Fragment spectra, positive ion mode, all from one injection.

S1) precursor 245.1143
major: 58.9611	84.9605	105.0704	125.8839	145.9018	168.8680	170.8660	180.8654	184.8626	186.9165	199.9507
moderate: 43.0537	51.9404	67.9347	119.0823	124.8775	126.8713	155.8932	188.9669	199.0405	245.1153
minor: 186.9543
Small ions: 105.0704 C8H9+, 43.0537 C3H7+.

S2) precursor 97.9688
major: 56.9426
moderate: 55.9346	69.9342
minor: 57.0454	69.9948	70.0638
Reads as inorganic or metal-containing ion.

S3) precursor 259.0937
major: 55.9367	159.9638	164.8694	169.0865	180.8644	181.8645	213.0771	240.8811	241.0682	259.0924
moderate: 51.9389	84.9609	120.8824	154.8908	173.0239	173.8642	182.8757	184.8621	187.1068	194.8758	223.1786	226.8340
Tentative composition C13H16NaO4+. Another ion of the same compound would help confirm this. Some main peaks are unassigned, so the spectrum may be mixed.

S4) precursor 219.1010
major: 145.1002 [C11H13+]	163.0743 [C10H11O2+]	173.0959 [C12H13O+]
moderate: 57.0714	84.9957	107.0484 [C7H7O+]	117.0705	119.0851 [C9H11+]	131.0462	155.0852 [C12H11+]	172.8599	191.1074	219.0998 [C13H15O3+ (precursor)]
minor: 121.0492	129.0706	131.0824	135.0808 [C9H11O+]	143.0834	146.0601	146.0730	154.0745	201.0892 [C13H13O2+]
The ion is C13H15O3+.
Chance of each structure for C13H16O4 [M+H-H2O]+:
- Ibuprofen carboxy acid, CC(Cc1ccc(C(C)C(=O)O)cc1)C(=O)O 0.30
- something else 0.70

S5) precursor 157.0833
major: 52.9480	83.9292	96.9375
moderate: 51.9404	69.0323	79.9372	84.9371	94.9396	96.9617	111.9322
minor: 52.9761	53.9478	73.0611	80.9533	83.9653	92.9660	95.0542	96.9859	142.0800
Reads as inorganic or metal-containing ion.

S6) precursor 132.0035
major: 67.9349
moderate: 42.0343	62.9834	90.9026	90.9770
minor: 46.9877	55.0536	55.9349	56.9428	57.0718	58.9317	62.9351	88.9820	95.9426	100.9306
Reads as inorganic or metal-containing ion.

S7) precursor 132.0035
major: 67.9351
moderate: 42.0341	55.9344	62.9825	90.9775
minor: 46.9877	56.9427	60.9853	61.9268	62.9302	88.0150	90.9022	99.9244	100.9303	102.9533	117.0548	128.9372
Reads as inorganic or metal-containing ion.

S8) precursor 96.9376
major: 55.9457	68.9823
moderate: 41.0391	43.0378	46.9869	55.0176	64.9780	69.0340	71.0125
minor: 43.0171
Reads as inorganic or metal-containing ion. A better scan would help confirm this.

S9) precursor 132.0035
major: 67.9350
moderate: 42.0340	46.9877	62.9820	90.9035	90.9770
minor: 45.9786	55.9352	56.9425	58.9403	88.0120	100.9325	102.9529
Reads as inorganic or metal-containing ion.

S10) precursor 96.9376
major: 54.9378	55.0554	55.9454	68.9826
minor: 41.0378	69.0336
Reads as inorganic or metal-containing ion.

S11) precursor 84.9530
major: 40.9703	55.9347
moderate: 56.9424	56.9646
Reads as inorganic or metal-containing ion.

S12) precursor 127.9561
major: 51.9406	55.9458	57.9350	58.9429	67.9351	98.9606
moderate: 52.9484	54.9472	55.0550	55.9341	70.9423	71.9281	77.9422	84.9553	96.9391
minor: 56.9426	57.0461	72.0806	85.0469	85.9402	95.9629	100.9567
Reads as inorganic or metal-containing ion.

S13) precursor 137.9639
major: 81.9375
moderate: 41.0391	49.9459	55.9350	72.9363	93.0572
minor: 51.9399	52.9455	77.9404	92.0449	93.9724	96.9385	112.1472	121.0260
Reads as inorganic or metal-containing ion.

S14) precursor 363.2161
major: 121.0645 [C8H9O+]	169.1011 [C13H13+]	269.1881 [C19H25O+]	309.1834 [C21H25O2+]	327.1966	363.2158 [C21H31O5+ (precursor)]
moderate: 57.0337 [C3H5O+]	97.0637 [C6H9O+]	109.0645 [C7H9O+]	123.0797 [C8H11O+]	145.1011 [C11H13+]	147.1156 [C11H15+]	161.0919	173.0942	197.1300	209.1330	225.1242	249.1637 [C19H21+]	266.1640	281.1888 [C20H25O+]	297.1837 [C20H25O2+]	345.2071 [C21H29O4+]
Tentatively Hydrocortisone, CC12CCC(=O)C=C1CCC1C2C(O)CC2(C)C1CCC2(O)C(=O)CO or a related isomer (C21H30O5, [M+H]+). Class: Steroids and steroid derivatives.
Chance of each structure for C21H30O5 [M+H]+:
- 18-hydroxycorticosterone, CC12CCC(=O)C=C1CCC1C2C(O)CC2(CO)C(C(=O)CO)CCC12 0.30
- Hydrocortisone, CC12CCC(=O)C=C1CCC1C2C(O)CC2(C)C1CCC2(O)C(=O)CO 0.19
- CC12C=CC(=O)CC1CCC1C2C(O)CC2(C)C1CCC2(O)C(=O)CO 0.06
- 16alpha-Hydroxycorticosterone, CC12CCC(=O)C=C1CCC1C2C(O)CC2(C)C1CC(O)C2C(=O)CO 0.04
- something else 0.41

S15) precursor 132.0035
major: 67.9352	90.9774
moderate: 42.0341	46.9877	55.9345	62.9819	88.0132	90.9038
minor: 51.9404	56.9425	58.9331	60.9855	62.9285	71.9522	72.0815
Reads as inorganic or metal-containing ion.

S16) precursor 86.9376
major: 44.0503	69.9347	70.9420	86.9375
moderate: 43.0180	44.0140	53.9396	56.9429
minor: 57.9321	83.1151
No annotation.

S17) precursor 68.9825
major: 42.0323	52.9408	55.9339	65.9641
Reads as inorganic or metal-containing ion.

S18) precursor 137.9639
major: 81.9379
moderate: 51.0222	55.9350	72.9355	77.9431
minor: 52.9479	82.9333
Reads as inorganic or metal-containing ion.

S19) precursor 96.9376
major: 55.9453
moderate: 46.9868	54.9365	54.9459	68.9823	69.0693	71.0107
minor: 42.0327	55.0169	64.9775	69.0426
Reads as inorganic or metal-containing ion.

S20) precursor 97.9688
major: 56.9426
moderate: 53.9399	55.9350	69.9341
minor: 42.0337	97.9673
Reads as inorganic or metal-containing ion.

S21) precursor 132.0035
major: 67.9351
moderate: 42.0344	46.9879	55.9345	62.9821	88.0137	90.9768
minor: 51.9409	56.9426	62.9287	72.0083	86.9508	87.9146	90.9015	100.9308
Reads as inorganic or metal-containing ion.

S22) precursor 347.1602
major: 57.0348	71.0490 [C4H7O+]	85.0267	115.0367	117.0694 [C9H9+]	162.0907 [C10H12NO+]	170.0804 [C8H12NO3+]	174.0896	199.0877	215.1138	216.0999	226.1078 [C11H16NO4+]	231.1139	233.1279 [C13H17N2O2+]	269.1261 [C16H17N2O2+]	329.1461
moderate: 102.0546 [C4H8NO2+]	172.0710	178.0832	187.0841	286.1071 [C16H16NO4+]	287.1404
Likely formula C18H22N2O5 ([M+H]+, ion C18H23N2O5+). A better scan would help confirm this.

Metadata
Sample origin: Homo sapiens
Instrument: 6545 Q-TOF LC/MS
Study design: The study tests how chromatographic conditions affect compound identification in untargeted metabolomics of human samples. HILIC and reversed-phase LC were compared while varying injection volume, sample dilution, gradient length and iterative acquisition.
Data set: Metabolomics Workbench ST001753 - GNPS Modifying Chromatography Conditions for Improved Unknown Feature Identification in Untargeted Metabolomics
